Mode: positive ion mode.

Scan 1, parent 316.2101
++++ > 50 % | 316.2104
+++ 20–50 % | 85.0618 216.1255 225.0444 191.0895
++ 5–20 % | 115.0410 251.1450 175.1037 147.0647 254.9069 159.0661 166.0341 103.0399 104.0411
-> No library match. No confident formula. Retention 2.1 min.

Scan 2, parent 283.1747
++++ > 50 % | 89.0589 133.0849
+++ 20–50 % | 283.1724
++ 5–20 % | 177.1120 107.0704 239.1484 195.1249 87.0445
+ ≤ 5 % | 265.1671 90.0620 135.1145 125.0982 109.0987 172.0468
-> [M+H]+ of C12H26O7; best candidate, uncertain: Hexaethylene glycol, OCCOCCOCCOCCOCCOCCO. This scan alone may not settle the call. Retention 2.2 min.
Chance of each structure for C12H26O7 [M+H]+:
- Hexaethylene glycol, OCCOCCOCCOCCOCCOCCO 54%
- OCCOCCOCCOCCOCCC(O)CO 3%
- other 43%

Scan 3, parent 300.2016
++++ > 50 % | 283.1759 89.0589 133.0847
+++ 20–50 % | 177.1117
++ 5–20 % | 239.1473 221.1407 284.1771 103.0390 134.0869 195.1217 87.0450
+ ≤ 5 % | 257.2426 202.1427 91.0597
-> Tentative composition C12H30NO7+. Another ion of the same compound would help confirm this. Retention 2.2 min.

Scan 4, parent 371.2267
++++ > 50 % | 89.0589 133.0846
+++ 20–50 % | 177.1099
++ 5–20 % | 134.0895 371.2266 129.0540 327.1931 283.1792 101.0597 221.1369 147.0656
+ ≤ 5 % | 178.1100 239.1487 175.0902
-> The ion is C16H35O9+. This scan alone may not settle the call. Retention 2.3 min.

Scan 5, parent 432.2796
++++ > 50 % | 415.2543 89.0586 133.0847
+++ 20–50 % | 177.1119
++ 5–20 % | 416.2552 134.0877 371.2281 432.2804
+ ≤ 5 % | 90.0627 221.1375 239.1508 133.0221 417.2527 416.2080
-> The ion is C18H42NO10+. Another ion of the same compound would help confirm this. Retention 2.3 min.

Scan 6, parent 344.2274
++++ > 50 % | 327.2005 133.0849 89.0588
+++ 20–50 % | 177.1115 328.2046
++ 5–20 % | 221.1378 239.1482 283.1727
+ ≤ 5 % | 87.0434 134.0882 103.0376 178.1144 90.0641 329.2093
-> Assigned ions: 327.2005 C14H31O8+, 177.1115 C8H17O4+, 133.0849 C6H13O3+, 89.0588 C4H9O2+. [M+NH4]+ of C14H30O8; best candidate, uncertain: heptaethylene glycol, OCCOCCOCCOCCOCCOCCOCCO. Likely class: Organooxygen compounds. Retention 2.4 min.
Chance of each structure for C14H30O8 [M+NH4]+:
- heptaethylene glycol, OCCOCCOCCOCCOCCOCCOCCO 57%
- other 43%

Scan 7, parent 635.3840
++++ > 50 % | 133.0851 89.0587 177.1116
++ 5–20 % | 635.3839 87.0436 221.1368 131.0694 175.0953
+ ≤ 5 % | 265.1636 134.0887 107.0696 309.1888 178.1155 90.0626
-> Fragment formulas: 221.1368 C10H21O5+, 177.1116 C8H17O4+, 133.0851 C6H13O3+, 131.0694 C6H11O3+, 89.0587 C4H9O2+, 87.0436 C4H7O2+. [M+H]+ of C28H58O15, probably HO-PEG14-OH, OCCOCCOCCOCCOCCOCCOCCOCCOCCOCCOCCOCCOCCOCCO. Retention 2.6 min.
Chance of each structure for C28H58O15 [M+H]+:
- HO-PEG14-OH, OCCOCCOCCOCCOCCOCCOCCOCCOCCOCCOCCOCCOCCOCCO 81%
- other 19%

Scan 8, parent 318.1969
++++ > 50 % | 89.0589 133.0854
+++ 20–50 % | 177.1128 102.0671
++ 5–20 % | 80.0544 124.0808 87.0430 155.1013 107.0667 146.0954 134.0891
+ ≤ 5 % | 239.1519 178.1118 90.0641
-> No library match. No confident formula. By mass alone: 146.0954 C10H12N+, 89.0589 C4H9O2+, 87.0430 C4H7O2+. Retention 2.7 min.

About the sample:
Organism: Homo sapiens
Mass spectrometer: maXis
Extract: 90% ethanol-water
Material: feces (swab extract)
Project: AMG Veg 500 09222016
